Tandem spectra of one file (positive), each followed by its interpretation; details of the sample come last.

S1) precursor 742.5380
95.0856,3 / 109.1002,3 / 184.0734,63 = C5H15NO4P+ / 185.0774,5 / 306.2793,100 = C20H36NO+ / 307.2827,24 / 308.2946,58 = C20H38NO+ / 309.2972,12 / 313.2731,5 = C19H37O3+ / 337.2737,11 = C21H37O3+ / 339.2868,4 / 361.2726,5 / 362.2744,4 / 433.2328,6 / 434.2374,4 / 461.2097,2 / 599.5065,2 / 600.4991,3 / 601.5186,13 = C39H69O4+ / 602.5212,9 / 603.5327,14 / 604.5400,6 / 605.5558,8 / 739.5055,3 / 740.5544,3
-> Ion formula probably C41H77NO8P+. Class: Glycerophospholipids. RT = 10.1 min

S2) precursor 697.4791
81.0702,9 = C6H9+ / 83.0857,6 = C6H11+ / 95.0850,18 = C7H11+ / 121.1027,8 / 123.1176,9 = C9H15+ / 135.1173,6 = C10H15+ / 137.1313,6 / 184.0755,8 / 245.2243,6 / 262.2532,7 / 263.2375,14 = C18H31O+ / 265.2522,7 = C18H33O+ / 266.2849,11 / 279.2706,11 / 306.2790,14 / 337.2737,100 = C21H37O3+ / 338.2773,18 / 364.2593,18 / 559.5026,7 / 575.5007,25 / 576.5033,9 / 597.4886,24 = C39H65O4+ (H5O4P lost) / 598.4925,16 / 599.5042,70 = C39H67O4+ (H3PO4 lost) / 600.5059,21 / 601.5172,24 / 603.5349,7 / 695.4700,7
-> Tentatively the lipid PA 36:4 (C39H69O8P, [M+H]+). RT = 10.1 min

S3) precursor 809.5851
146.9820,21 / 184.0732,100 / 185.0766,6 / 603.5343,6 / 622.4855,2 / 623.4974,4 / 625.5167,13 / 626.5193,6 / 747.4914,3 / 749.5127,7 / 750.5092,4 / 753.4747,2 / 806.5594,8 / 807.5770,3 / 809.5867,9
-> Ion formula probably C44H84NNaO8P+. What was isolated is the M+1 isotope of that ion. RT = 10.2 min

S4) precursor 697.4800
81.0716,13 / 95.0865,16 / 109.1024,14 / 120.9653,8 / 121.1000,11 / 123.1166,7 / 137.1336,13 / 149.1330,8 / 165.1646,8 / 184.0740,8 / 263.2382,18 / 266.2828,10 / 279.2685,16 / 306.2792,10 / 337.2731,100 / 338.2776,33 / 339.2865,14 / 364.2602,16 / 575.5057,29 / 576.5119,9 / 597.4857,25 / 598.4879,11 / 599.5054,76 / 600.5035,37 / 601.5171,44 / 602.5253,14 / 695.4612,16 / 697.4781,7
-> Ion C39H70O8P+, likely [M+H]+ of C39H69O8P; structure open. RT = 10.2 min

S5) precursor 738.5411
81.0719,2 / 129.0528,3 / 133.1015,3 / 164.0106,3 / 184.0736,49 / 185.0773,6 / 293.2849,4 = C20H37O+ / 306.2791,100 = C20H36NO+ / 307.2829,10 / 308.2950,40 = C20H38NO+ / 309.2959,4 / 313.2756,3 / 337.2734,12 = C21H37O3+ / 338.2758,2 / 339.2874,2 / 361.2749,21 = C23H37O3+ / 362.2783,7 / 363.2765,2 / 378.2786,6 = C26H36NO+ / 433.2322,34 = C19H39NaO7P+ / 434.2370,8 / 597.5127,4 / 599.5051,2 / 601.5168,8 = C37H70NaO4+ / 602.5220,3
-> Likely the lipid PC O-32:2 (C40H78NO7P, [M+Na]+). This ion alone may not settle the call. RT = 10.2 min

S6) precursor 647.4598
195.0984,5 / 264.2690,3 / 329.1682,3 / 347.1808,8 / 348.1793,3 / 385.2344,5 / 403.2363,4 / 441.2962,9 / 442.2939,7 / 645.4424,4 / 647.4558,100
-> Composition C42H64O3P+; not identified further. RT = 10.3 min

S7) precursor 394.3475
134.0961,11 = C9H12N+ / 322.2523,4 = C23H32N+ (piece *C(C)(C)c1ccc(Nc2ccc(C(C)(C)CC(C)(C)C)cc2)cc1) / 323.2610,7 = C23H33N+• / 394.3462,100 = C28H44N+ (precursor)
-> Likely DODPA, CC(C)(C)CC(C)(C)c1ccc(Nc2ccc(C(C)(C)CC(C)(C)C)cc2)cc1 (C28H43N, [M+H]+). Class: Benzene and substituted derivatives. RT = 10.5 min.
Ranked candidates for C28H43N [M+H]+: DODPA, CC(C)(C)CC(C)(C)c1ccc(Nc2ccc(C(C)(C)CC(C)(C)C)cc2)cc1, p=0.70; CCCCCC(C)(C)c1ccc(Nc2ccc(C(C)(C)CCCCC)cc2)cc1, p=0.12; CCC(C)(C)C(C)(C)c1ccc(Nc2ccc(C(C)(C)C(C)(C)CC)cc2)cc1, p=0.04; none of these, p=0.14

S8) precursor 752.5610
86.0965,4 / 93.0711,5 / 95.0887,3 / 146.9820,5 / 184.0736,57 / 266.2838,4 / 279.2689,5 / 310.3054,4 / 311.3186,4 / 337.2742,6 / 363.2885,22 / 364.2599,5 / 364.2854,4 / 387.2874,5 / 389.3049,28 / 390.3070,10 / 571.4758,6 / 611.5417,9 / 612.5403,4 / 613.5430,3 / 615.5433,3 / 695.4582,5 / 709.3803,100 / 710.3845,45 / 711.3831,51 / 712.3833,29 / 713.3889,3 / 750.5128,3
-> Ion formula probably C43H79NO7P+. Some main peaks are unassigned, so the spectrum may be mixed. RT = 10.5 min

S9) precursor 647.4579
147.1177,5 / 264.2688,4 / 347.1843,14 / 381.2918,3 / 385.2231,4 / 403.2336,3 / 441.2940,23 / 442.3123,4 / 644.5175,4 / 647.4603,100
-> Composition C42H64O3P+; not identified further. This scan alone may not settle the call. RT = 10.5 min

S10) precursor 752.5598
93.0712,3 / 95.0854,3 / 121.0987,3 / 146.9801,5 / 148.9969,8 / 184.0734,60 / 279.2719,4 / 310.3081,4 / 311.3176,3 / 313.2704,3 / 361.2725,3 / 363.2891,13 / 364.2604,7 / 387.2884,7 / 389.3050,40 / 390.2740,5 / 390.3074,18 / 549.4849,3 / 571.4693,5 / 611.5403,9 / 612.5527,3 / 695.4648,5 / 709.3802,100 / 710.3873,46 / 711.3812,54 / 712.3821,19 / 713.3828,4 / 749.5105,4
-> Ion formula probably C43H79NO7P+. Some main peaks are unassigned, so the spectrum may be mixed. RT = 10.5 min

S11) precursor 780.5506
86.0962,4 / 124.9984,3 / 146.9818,21 = C2H5NaO4P+ / 184.0735,100 / 185.0768,5 / 389.3041,6 / 390.3080,3 / 575.5022,7 / 576.4996,3 / 597.4851,16 / 598.4877,8 / 721.4780,14 = C39H71NaO8P+ (C3H9N lost) / 722.4797,6 / 780.5517,25 = C42H80NNaO8P+ (precursor)
-> Ion formula probably C42H80NNaO8P+. Class: Glycerophospholipids. RT = 10.8 min

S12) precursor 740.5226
95.0865,4 / 164.0070,6 / 184.0723,10 / 239.0833,2 / 263.2361,5 / 265.2505,7 = C16H34NaO+ / 306.2794,100 = C20H36NO+ / 307.2803,18 / 308.2930,13 = C18H39NNaO+ / 309.2979,2 / 324.2908,2 / 337.2729,6 = C21H37O3+ / 339.2918,3 / 433.2322,9 = C19H39NaO7P+ / 457.2290,2 / 599.5007,17 = C37H68NaO4+ / 600.5105,6 / 603.5317,48 = C37H72NaO4+ / 604.5385,14 / 698.4802,2 / 738.5005,2 / 740.5134,3 = C39H76NNaO8P+ (precursor)
-> Ion formula probably C39H76NNaO8P+. This scan alone may not settle the call. RT = 10.9 min

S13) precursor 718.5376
83.0857,6 = C6H11+ / 95.0837,5 / 109.1025,7 / 184.0738,16 = C5H15NO4P+ / 265.2526,5 = C18H33O+ / 282.2872,5 / 306.2802,47 = C20H36NO+ / 307.2801,5 / 308.2956,16 = C20H38NO+ / 313.2697,4 / 439.2083,5 / 495.2702,4 / 551.3342,5 / 575.5084,5 / 577.5175,100 / 578.5255,42 / 579.5295,8 / 599.5063,6 / 601.5175,9 / 607.3892,5 / 619.4670,4 / 621.4816,9 / 623.5019,6 = C34H72O7P+ (C5H5NO lost) / 624.5052,5
-> Composition C39H77NO8P+; not identified further. Class: Glycerophospholipids. RT = 11.1 min

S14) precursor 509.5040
225.2309,4 / 226.2171,29 = C14H28NO+ / 227.2190,5 / 243.2395,3 / 253.2639,10 = C16H33N2+ / 254.2482,93 = C16H32NO+ / 255.2536,15 / 256.2642,5 = C16H34NO+ / 271.2740,17 = C16H35N2O+ / 272.2781,6 / 281.2942,18 / 282.2791,100 = C18H36NO+ / 283.2829,22 / 299.3049,11 / 300.3086,4 / 309.3364,2 / 310.3117,22 / 311.3113,6 / 327.3367,5 = C20H43N2O+ / 507.3250,3 / 509.5068,6 = C32H65N2O2+ (precursor)
-> Tentatively N-[2-(tetradecanoylamino)ethyl]hexadecanamide, CCCCCCCCCCCCCCCC(=O)NCCNC(=O)CCCCCCCCCCCCC or a related isomer (C32H64N2O2, [M+H]+). Class: Fatty Acyls. RT = 11.2 min.
Ranked candidates for C32H64N2O2 [M+H]+: N-[2-(tetradecanoylamino)ethyl]hexadecanamide, CCCCCCCCCCCCCCCC(=O)NCCNC(=O)CCCCCCCCCCCCC, p=0.50; none of these, p=0.50

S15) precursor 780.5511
86.0982,3 / 123.0427,3 / 146.9825,44 = C2H5NaO4P+ / 183.0642,3 / 184.0735,100 / 185.0753,6 / 389.3022,6 = C23H42NaO3+ / 390.2781,4 / 419.2607,3 / 465.2352,3 / 575.5027,17 / 576.5027,4 / 597.4871,24 / 598.4855,16 / 599.4990,4 / 721.4767,29 = C39H71NaO8P+ (C3H9N lost) / 722.4839,10 / 780.5482,40 = C42H80NNaO8P+ (precursor)
-> Ion formula probably C42H80NNaO8P+. Class: Glycerophospholipids. RT = 11.4 min

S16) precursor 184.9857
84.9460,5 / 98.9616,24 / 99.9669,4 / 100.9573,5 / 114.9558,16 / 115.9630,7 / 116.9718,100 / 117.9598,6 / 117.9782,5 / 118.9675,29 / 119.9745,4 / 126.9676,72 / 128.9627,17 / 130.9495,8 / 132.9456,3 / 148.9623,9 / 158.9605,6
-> Likely inorganic or metal-containing ion. RT = 11.5 min

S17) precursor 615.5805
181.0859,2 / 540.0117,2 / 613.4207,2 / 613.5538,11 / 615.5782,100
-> Composition C38H76N2NaO2+; not identified further. This ion alone may not settle the call. RT = 11.7 min

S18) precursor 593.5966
237.1055,3 / 309.3271,21 = C20H41N2+ / 310.3105,100 = C20H40NO+ / 311.3141,16 / 327.3367,28 = C20H43N2O+ / 328.3423,8 / 349.1983,3 / 591.4028,3 / 591.4518,3 / 593.5927,6 = C38H77N2O2+ (precursor)
-> Likely CCCCCCCCCCCCCCCCCC(=O)NCCNC(=O)CCCCCCCCCCCCCCCCC or a close isomer (C38H76N2O2, [M+H]+). Class: Fatty Acyls. RT = 11.8 min.
Ranked candidates for C38H76N2O2 [M+H]+: CCCCCCCCCCCCCCCCCC(=O)NCCNC(=O)CCCCCCCCCCCCCCCCC, p=0.75; none of these, p=0.25

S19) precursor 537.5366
281.2951,16 = C18H37N2+ / 282.2799,100 = C18H36NO+ / 283.2833,19 / 284.2914,3 / 299.3061,19 = C18H39N2O+ / 300.3105,4 / 535.3214,2 / 537.5408,3 = C34H69N2O2+ (precursor)
-> Tentatively N-[2-(hexadecanoylamino)ethyl]hexadecanamide, CCCCCCCCCCCCCCCC(=O)NCCNC(=O)CCCCCCCCCCCCCCC or a related isomer (C34H68N2O2, [M+H]+). Class: Fatty Acyls. RT = 11.9 min.
Ranked candidates for C34H68N2O2 [M+H]+: N-[2-(hexadecanoylamino)ethyl]hexadecanamide, CCCCCCCCCCCCCCCC(=O)NCCNC(=O)CCCCCCCCCCCCCCC, p=0.68; none of these, p=0.32

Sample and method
Source given for the study: food metagenome
Mass spectrometer: maXis
Preparation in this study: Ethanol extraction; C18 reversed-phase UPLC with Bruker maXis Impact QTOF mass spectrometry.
Sample metadata: material: food; method: C18 RP-UPLC, Bruker maXis Impact QTOF; extract: ethanol
Dataset: ONR - Human Diet - QTOF
Tags: food
Repository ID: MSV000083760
